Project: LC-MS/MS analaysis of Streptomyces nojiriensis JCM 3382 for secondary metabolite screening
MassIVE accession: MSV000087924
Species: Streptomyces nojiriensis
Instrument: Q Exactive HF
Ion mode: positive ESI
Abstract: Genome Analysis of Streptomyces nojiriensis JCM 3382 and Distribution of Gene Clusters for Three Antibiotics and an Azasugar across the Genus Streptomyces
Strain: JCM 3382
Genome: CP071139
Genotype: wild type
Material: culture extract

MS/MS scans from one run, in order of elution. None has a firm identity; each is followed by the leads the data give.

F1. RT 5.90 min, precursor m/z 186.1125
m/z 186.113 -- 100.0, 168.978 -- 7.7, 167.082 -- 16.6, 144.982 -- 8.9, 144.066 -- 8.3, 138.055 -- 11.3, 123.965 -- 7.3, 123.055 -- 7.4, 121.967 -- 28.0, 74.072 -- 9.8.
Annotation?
Tentative composition C9H16NO3+. This spectrum alone may not be enough to confirm it.

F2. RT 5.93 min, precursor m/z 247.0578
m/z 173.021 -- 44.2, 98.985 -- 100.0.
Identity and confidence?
[M+H]+ of C6H15O8P, probably glycero-3-phospho-(1'-glycerol), O=P(O)(OCC(O)CO)OCC(O)CO.
Peak assignments: 98.985: H4O4P+; 173.021: C3H10O6P+
Structure candidates for C6H15O8P [M+H]+, most likely first: 0.72 glycero-3-phospho-(1'-glycerol), O=P(O)(OCC(O)CO)OCC(O)CO; 0.04 O=P(O)(OCC(O)CO)OC(CO)CO; 0.24 not listed

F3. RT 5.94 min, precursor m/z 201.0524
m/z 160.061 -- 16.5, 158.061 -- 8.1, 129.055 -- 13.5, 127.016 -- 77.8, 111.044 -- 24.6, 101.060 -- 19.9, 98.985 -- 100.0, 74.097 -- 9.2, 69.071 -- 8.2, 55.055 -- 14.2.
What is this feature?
C5H14O6P+; most likely C5H13O6P as [M+H]+. No structure assigned. This spectrum alone may not be enough to confirm it.
Peak assignments: 55.055: C4H7+; 69.071: C5H9+; 98.985: H4O4P+; 101.060: C5H9O2+; 127.016: C2H8O4P+
Structure candidates for C5H13O6P [M+H]+, most likely first: 0.28 2,3-dihydroxypropyl ethyl hydrogen phosphate, CCOP(=O)(O)OCC(O)CO; 0.14 1,3-dihydroxypropan-2-yl ethyl hydrogen phosphate, CCOP(=O)(O)OC(CO)CO; 0.58 not listed

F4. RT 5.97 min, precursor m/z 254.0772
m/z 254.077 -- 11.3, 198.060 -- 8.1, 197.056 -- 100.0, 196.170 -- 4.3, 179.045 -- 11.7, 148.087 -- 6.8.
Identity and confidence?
C10H12N3O5+; most likely C10H11N3O5 as [M+H]+. No structure assigned. Class: Carboxylic acids and derivatives.
Peak assignments: 148.087: C8H10N3+; 179.045: C8H7N2O3+; 197.056: C8H9N2O4+; 254.077: C10H12N3O5+ (precursor)
Structure candidates for C10H11N3O5 [M+H]+, most likely first: 0.15 O=C(O)CNC(=O)c1c(O)nc2n(c1=O)CCC2 (in silico); 0.03 O=C(O)CNC(=O)c1c(O)c2c([nH]c1=O)CNC2; 0.82 not listed

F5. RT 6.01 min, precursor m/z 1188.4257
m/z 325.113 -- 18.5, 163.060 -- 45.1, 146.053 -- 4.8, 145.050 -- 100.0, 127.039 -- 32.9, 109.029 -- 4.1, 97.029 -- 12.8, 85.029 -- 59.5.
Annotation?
Fragments with one fitting formula: 163.060 C6H11O5+, 145.050 C6H9O4+, 127.039 C6H7O3+, 97.029 C5H5O2+, 85.029 C4H5O2+.

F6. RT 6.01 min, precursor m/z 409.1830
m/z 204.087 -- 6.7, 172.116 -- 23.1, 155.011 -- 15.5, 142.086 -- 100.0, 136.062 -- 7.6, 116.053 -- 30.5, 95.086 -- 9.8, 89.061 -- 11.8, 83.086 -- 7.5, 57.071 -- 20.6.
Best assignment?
Fragments with one fitting formula: 142.086 C7H12NO2+, 136.062 C5H6N5+, 95.086 C7H11+, 83.086 C6H11+.

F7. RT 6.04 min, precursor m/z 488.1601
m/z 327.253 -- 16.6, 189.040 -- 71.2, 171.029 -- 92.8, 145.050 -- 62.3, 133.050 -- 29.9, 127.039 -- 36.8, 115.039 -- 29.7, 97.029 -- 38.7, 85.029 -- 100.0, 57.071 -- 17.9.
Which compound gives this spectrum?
Fragments with one fitting formula: 145.050 C6H9O4+, 133.050 C5H9O4+, 127.039 C6H7O3+, 115.039 C5H7O3+, 97.029 C5H5O2+, 85.029 C4H5O2+.

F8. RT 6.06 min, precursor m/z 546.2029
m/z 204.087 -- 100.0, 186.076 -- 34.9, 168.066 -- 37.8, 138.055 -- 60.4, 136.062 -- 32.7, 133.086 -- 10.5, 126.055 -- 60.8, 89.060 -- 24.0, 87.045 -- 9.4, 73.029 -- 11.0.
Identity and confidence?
Tentatively CC(=O)NC1C(OC2OC(CO)C(OC3OC(CO)C(O)C(O)C3O)C(O)C2O)OC(CO)C(O)C1O or a related isomer (C20H35NO16, [M+H]+). Class: Organooxygen compounds.
Peak assignments: 73.029: C3H5O2+; 87.045: C4H7O2+; 89.060: C4H9O2+; 126.055: C6H8NO2+; 133.086: C6H13O3+; 138.055: C7H8NO2+; 168.066: C8H10NO3+; 186.076: C8H12NO4+; 204.087: C8H14NO5+
